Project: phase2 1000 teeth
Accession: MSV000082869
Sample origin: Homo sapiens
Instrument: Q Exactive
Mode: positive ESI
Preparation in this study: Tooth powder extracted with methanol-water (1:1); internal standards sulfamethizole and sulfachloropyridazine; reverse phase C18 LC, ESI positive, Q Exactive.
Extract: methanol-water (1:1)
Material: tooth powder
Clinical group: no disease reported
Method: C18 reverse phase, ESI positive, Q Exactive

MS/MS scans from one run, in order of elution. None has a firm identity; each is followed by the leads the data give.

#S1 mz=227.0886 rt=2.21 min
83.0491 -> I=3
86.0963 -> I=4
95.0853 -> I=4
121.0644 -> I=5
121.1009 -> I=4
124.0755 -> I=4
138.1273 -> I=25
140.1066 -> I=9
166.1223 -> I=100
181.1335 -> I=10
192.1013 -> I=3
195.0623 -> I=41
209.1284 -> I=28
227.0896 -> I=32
Tentative composition C9H16NaO5+. This scan alone may not settle the call.

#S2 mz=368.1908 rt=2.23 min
89.0595 -> I=6 C4H9O2+
97.0645 -> I=4
123.0436 -> I=13 C7H7O2+
133.0854 -> I=12 C6H13O3+
155.0698 -> I=8 C8H11O3+
157.0854 -> I=7 C8H13O3+
167.0698 -> I=100 C9H11O3+
229.1063 -> I=4
255.1218 -> I=4
273.1322 -> I=71 C13H21O6+ loss of C2H9NO3
333.1532 -> I=9 C15H25O8+ loss of H2O + NH3
Ion C15H30NO9+, likely [M+NH4]+ of C15H26O9; structure open. This scan alone may not settle the call. (p = 0.72)

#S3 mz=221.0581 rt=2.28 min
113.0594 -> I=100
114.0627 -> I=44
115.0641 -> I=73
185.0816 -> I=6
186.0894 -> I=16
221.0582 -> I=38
Ion formula C10H10ClN4+; adduct and structure open. This scan alone may not settle the call. Much of the strong signal is not assigned to this ion.

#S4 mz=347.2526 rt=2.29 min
89.0595 -> I=5
123.0800 -> I=4 C8H11O+
133.0855 -> I=4
140.1429 -> I=9 C9H18N+
141.0905 -> I=5 C8H13O2+
154.1586 -> I=22 C10H20N+
169.0854 -> I=6 C9H13O3+
197.1642 -> I=35 C11H21N2O+
213.1114 -> I=3
241.1063 -> I=5
259.2007 -> I=27 C13H27N2O3+ loss of C4H8O2
285.2161 -> I=7 C15H29N2O3+ loss of C2H6O2
301.1632 -> I=4
347.2531 -> I=100 C17H35N2O5+ (precursor)
Tentative composition C17H35N2O5+. This scan alone may not settle the call. (p = 0.71)

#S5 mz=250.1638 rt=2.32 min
103.0386 -> I=8 C4H7O3+
113.0593 -> I=100 C6H9O2+
115.0748 -> I=5 C6H11O2+
120.0801 -> I=8
127.0751 -> I=10 C7H11O2+
131.0700 -> I=6 C6H11O3+
155.0699 -> I=12 C8H11O3+ loss of C3H13NO2
176.0699 -> I=9
187.0957 -> I=6 C9H15O4+ loss of C2H9NO
204.1014 -> I=14
215.1275 -> I=6 C11H19O4+ loss of H2O + NH3
Ion C11H24NO5+, likely [M+NH4]+ of C11H20O5; structure open. (p = 0.76)

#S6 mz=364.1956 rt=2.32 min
89.0595 -> I=50 C4H9O2+
109.0645 -> I=35 C7H9O+
123.0801 -> I=12 C8H11O+
133.0855 -> I=33 C6H13O3+
151.0770 -> I=14
151.0961 -> I=100 C6H15O4+
167.0698 -> I=13 C9H11O3+
169.0854 -> I=14 C9H13O3+
179.0698 -> I=50 C10H11O3+
197.0805 -> I=14 C10H13O4+
223.0960 -> I=26
241.1063 -> I=38
329.1579 -> I=17 C16H25O7+ loss of H2O + NH3
347.1696 -> I=10 C16H27O8+ loss of NH3
Ion C16H30NO8+, likely [M+NH4]+ of C16H26O8; structure open. (p = 0.76)

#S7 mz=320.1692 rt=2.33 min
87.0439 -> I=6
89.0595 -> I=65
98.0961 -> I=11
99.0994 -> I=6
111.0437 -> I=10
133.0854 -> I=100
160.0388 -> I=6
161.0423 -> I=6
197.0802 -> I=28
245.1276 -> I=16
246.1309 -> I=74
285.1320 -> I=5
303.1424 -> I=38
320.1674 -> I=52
Mass differences fit NH3 to 303.1424. By mass alone: 133.0854 C6H13O3+, 111.0437 C6H7O2+, 98.0961 C6H12N+, 89.0595 C4H9O2+, 87.0439 C4H7O2+. Possible markers: 133.0854 (polyethylene glycol unit), 89.0595 (polyethylene glycol unit).

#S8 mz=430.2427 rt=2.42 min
81.0698 -> I=7 C6H9+
84.0807 -> I=6 C5H10N+ tetrahydropyridinium (piperidine type)
99.0438 -> I=5 C5H7O2+
102.0910 -> I=7 C5H12NO+
115.0386 -> I=11 C5H7O3+ (*C(=O)CCC(=O)OC)
123.1164 -> I=24 C9H15+
159.0648 -> I=26 C7H11O4+ (*CCOC(=O)CCC(=O)OC)
176.0912 -> I=4 C7H14NO4+
216.1226 -> I=100 C10H18NO4+
242.1380 -> I=4 C12H20NO4+
430.2423 -> I=34 C21H36NO8+ (precursor)
[M+H]+ of C21H35NO8, probably COC(=O)CCC(=O)OCCN1C(C)(C)CC(OC(=O)CCC(=O)OC)CC1(C)C. Likely class: Carboxylic acids and derivatives. (p = 0.78).
Chance of each structure for C21H35NO8 [M+H]+: COC(=O)CCC(=O)OCCN1C(C)(C)CC(OC(=O)CCC(=O)OC)CC1(C)C (0.78); none of these (0.22)

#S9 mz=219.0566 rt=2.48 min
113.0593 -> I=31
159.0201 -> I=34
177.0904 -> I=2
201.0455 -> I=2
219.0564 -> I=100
Tentative composition C12H12O2P+.

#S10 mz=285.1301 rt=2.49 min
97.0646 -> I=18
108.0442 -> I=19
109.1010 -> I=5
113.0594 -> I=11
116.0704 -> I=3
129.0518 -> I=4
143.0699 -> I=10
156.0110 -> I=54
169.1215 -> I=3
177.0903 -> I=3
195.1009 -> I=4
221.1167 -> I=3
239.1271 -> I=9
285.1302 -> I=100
Tentative composition C12H22NaO6+. This ion alone may not settle the call.

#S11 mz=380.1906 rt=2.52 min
89.0595 -> I=23 C4H9O2+
111.0437 -> I=7 C6H7O2+
125.0593 -> I=17 C7H9O2+
125.0956 -> I=5 C8H13O+
133.0855 -> I=27 C6H13O3+
151.0960 -> I=9 C6H15O4+
157.0855 -> I=6 C8H13O3+
167.1061 -> I=6 C10H15O2+
185.0802 -> I=34 C9H13O4+
195.1009 -> I=13 C11H15O3+
229.1064 -> I=15 C11H17O5+
239.1271 -> I=12 C13H19O4+
257.1010 -> I=100
363.1639 -> I=22 C16H27O9+ loss of NH3
Ion C16H30NO9+, likely [M+NH4]+ of C16H26O9; structure open. (p = 0.77)

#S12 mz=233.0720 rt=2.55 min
91.0540 -> I=10
125.0147 -> I=14
127.0750 -> I=5
143.0252 -> I=2 C6H8O2P+ loss of C7H6
183.0353 -> I=6
185.0509 -> I=31
203.0614 -> I=6
216.0429 -> I=1
233.0720 -> I=100 C13H14O2P+ (precursor)
Ion C13H14O2P+, likely [M+H]+ of C13H13O2P; structure open. Likely class: Benzene and substituted derivatives. (p = 0.76).
Chance of each structure for C13H13O2P [M+H]+: (Diphenylphosphoryl)methanol, O=P(CO)(c1ccccc1)c1ccccc1 (0.46); none of these (0.54)

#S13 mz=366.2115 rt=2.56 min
87.0439 -> I=16 C4H7O2+
89.0595 -> I=30 C4H9O2+
109.0645 -> I=19 C7H9O+
113.0594 -> I=100 C6H9O2+
127.0750 -> I=31 C7H11O2+
133.0855 -> I=28 C6H13O3+
153.0905 -> I=11 C9H13O2+
155.0698 -> I=20 C8H11O3+
167.0699 -> I=15 C9H11O3+
171.1010 -> I=14 C9H15O3+
199.0959 -> I=71 C10H15O4+
243.1219 -> I=22
287.1476 -> I=22 C14H23O6+ loss of C2H9NO2
331.1739 -> I=33 C16H27O7+ loss of H2O + NH3
Ion C16H32NO8+, likely [M+NH4]+ of C16H28O8; structure open. This scan alone may not settle the call. (p = 0.71)

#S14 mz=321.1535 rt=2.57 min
97.0645 -> I=17 C6H9O+
98.0678 -> I=12
113.0593 -> I=100 C6H9O2+
147.0647 -> I=6 C6H11O4+
276.1513 -> I=25
Tentative composition C14H25O8+. (p = 0.67)

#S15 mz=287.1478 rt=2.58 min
81.0698 -> I=16 C6H9+
87.0439 -> I=5 C4H7O2+
89.0595 -> I=86 C4H9O2+
109.0645 -> I=19 C7H9O+
113.0593 -> I=84 C6H9O2+
127.0750 -> I=16 C7H11O2+
133.0855 -> I=64 C6H13O3+
137.0593 -> I=7 C8H9O2+
153.0905 -> I=27 C9H13O2+
181.0854 -> I=59 C10H13O3+
199.0958 -> I=43 C10H15O4+ loss of C4H8O2
242.1249 -> I=7
243.1219 -> I=7 C12H19O5+ loss of C2H4O
287.1478 -> I=100 C14H23O6+ (precursor)
Tentative composition C14H23O6+. This scan alone may not settle the call. (p = 0.72)

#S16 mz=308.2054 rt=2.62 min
89.0595 -> I=12 C4H9O2+
95.0853 -> I=18 C7H11+
113.0594 -> I=21 C6H9O2+
113.0957 -> I=100 C7H13O+
114.0627 -> I=4
123.0801 -> I=3
133.0855 -> I=10 C6H13O3+
141.0905 -> I=56 C8H13O2+
151.0961 -> I=9 C6H15O4+
185.1167 -> I=60
273.1686 -> I=11 C14H25O5+ loss of H2O + NH3
Tentative composition C14H30NO6+. (p = 0.51)

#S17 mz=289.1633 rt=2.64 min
83.0854 -> I=4 C6H11+
89.0595 -> I=100 C4H9O2+
107.0700 -> I=12 C4H11O3+
109.1009 -> I=22 C8H13+
111.0801 -> I=6 C7H11O+
113.0593 -> I=23 C6H9O2+
129.0905 -> I=6 C7H13O2+
133.0855 -> I=90 C6H13O3+
137.0956 -> I=11 C9H13O+
155.1062 -> I=26 C9H15O2+
183.1010 -> I=10 C10H15O3+
201.1115 -> I=6 C10H17O4+ loss of C4H8O2
289.1634 -> I=65 C14H25O6+ (precursor)
Tentative composition C14H25O6+. This scan alone may not settle the call. (p = 0.83).
Chance of each structure for C14H24O6 [M+H]+: O=C(OCC1CCC(O)C(O)C1)C1CCC(O)C(O)C1 (0.09); CCC(C)(C)C(O)OC(C)(C)C(=O)OC1CCOC1=O (0.03); none of these (0.88)

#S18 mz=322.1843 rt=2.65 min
89.0596 -> I=16 C4H9O2+
113.0594 -> I=100 C6H9O2+
127.0750 -> I=4 C7H11O2+
133.0856 -> I=17 C6H13O3+
151.0961 -> I=10 C6H15O4+
155.0699 -> I=4
157.0857 -> I=3
188.0701 -> I=12
189.0734 -> I=22
199.0960 -> I=13
276.2310 -> I=5
287.1480 -> I=10 C14H23O6+ loss of H2O + NH3
304.2258 -> I=5
322.1825 -> I=44 C14H28NO7+ (precursor)
Ion C14H28NO7+, likely [M+NH4]+ of C14H24O7; structure open. This scan alone may not settle the call. (p = 0.75)

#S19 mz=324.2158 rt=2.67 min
113.0593 -> I=94 C6H9O2+
156.1015 -> I=92 C8H14NO2+
238.1794 -> I=7 C14H24NO2+ loss of C4H6O2
324.2157 -> I=100 C18H30NO4+ (precursor)
Ion C18H30NO4+, likely [M+H]+ of C18H29NO4; structure open. (p = 0.81)

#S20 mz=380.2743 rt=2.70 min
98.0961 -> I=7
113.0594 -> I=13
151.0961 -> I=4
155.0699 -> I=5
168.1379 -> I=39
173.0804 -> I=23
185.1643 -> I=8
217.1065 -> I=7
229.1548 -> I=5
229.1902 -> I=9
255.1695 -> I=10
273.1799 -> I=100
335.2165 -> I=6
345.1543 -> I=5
By mass alone: 168.1379 C10H18NO+, 155.0699 C8H11O3+, 113.0594 C6H9O2+, 98.0961 C6H12N+.

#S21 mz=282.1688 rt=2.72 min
164.0702 -> I=11 C9H10NO2+
165.0780 -> I=100 C9H11NO2+•
265.1662 -> I=37 C15H23NO3+•
Tentative composition C15H24NO4+. (p = 0.71)

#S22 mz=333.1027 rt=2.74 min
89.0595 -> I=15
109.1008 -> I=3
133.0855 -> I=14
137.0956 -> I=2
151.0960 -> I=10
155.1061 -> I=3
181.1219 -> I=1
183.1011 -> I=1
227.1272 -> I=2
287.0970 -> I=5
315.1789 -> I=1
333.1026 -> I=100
Tentative formulas, best first: C11H17N4O8+ 0.79. Top candidate: [M+H]+ of C11H16N4O8. Under C11H17N4O8+: peaks explained: 287.0970 C10H15N4O6+, 155.1061 C9H15O2+, 137.0956 C9H13O+, 133.0855 C6H13O3+, 109.1008 C8H13+, 89.0595 C4H9O2+. Mass differences fit CH2O2 to 287.0970.

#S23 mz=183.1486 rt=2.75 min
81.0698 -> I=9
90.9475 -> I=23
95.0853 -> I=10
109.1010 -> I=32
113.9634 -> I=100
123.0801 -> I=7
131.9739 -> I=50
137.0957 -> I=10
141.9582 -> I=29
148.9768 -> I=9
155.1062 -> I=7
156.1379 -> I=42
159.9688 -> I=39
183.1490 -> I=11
Tentative composition C10H19N2O+. This scan alone may not settle the call. Much of the strong signal is not assigned to this ion.

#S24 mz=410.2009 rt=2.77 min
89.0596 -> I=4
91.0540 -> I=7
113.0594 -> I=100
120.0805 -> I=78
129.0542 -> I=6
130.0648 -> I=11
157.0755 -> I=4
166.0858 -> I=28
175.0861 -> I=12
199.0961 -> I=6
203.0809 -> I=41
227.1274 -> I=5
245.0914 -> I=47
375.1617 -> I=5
By mass alone: 130.0648 C9H8N+, 129.0542 C6H9O3+, 120.0805 C8H10N+, 113.0594 C6H9O2+, 91.0540 C7H7+. Possible markers: 120.0805 (phenylalanine immonium).

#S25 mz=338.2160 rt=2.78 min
89.0595 -> I=38 C4H9O2+
97.1010 -> I=7 C7H13+
113.0594 -> I=100 C6H9O2+
127.0750 -> I=64 C7H11O2+
129.0543 -> I=12 C6H9O3+
133.0855 -> I=65 C6H13O3+
143.1062 -> I=14 C8H15O2+
151.0961 -> I=28 C6H15O4+
215.1284 -> I=12
218.0813 -> I=11
256.1411 -> I=6
259.1534 -> I=5 C13H23O5+ loss of C2H9NO2
274.1507 -> I=12
303.1789 -> I=55 C15H27O6+ loss of H2O + NH3
Ion C15H32NO7+, likely [M+NH4]+ of C15H28O7; structure open. (p = 0.83)

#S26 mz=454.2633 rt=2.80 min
81.0697 -> I=5 C6H9+
89.0594 -> I=21 C4H9O2+
109.0644 -> I=6 C7H9O+
113.0592 -> I=34 C6H9O2+
127.0748 -> I=7 C7H11O2+
133.0853 -> I=24 C6H13O3+
153.0904 -> I=9 C9H13O2+
181.0851 -> I=34 C10H13O3+
199.0956 -> I=33 C10H15O4+
243.1217 -> I=8 C12H19O5+
287.1474 -> I=100
331.1735 -> I=24
Ion C20H40NO10+, likely [M+NH4]+ of C20H36O10; structure open. (p = 0.97)

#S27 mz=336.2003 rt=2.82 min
89.0595 -> I=52 C4H9O2+
95.0853 -> I=23 C7H11+
113.0594 -> I=11 C6H9O2+
113.0957 -> I=9 C7H13O+
123.0800 -> I=43 C8H11O+
133.0855 -> I=37 C6H13O3+
141.0905 -> I=46 C8H13O2+
151.0960 -> I=72 C6H15O4+
167.1062 -> I=9 C10H15O2+
169.0854 -> I=10 C9H13O3+
185.1166 -> I=11 C10H17O3+
213.1115 -> I=100
301.1633 -> I=70 C15H25O6+ loss of H2O + NH3
319.1740 -> I=26 C15H27O7+ loss of NH3
Ion C15H30NO7+, likely [M+NH4]+ of C15H26O7; structure open. (p = 0.97)

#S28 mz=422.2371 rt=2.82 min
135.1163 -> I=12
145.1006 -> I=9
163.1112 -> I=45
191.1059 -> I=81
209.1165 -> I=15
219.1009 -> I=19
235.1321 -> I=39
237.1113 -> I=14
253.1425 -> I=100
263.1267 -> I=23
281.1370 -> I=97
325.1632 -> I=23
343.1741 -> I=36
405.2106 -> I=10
Ion C19H36NO9+, likely [M+NH4]+ of C19H32O9; structure open. Much of the strong signal is not assigned to this ion.

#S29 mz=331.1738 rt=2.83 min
87.0438 -> I=4
89.0594 -> I=13 C4H9O2+
109.1008 -> I=8 C8H13+
111.0801 -> I=40 C7H11O+
113.0592 -> I=100 C6H9O2+
133.0854 -> I=12 C6H13O3+
151.0960 -> I=4 C6H15O4+
153.0904 -> I=30 C9H13O2+
161.0803 -> I=4 C7H13O4+
181.0853 -> I=30 C10H13O3+
181.1211 -> I=9 C11H17O2+
211.0957 -> I=11 C11H15O4+
225.1114 -> I=57 C12H17O4+
331.1733 -> I=6 C16H27O7+ (precursor)
Tentative composition C16H27O7+. (p = 0.75)
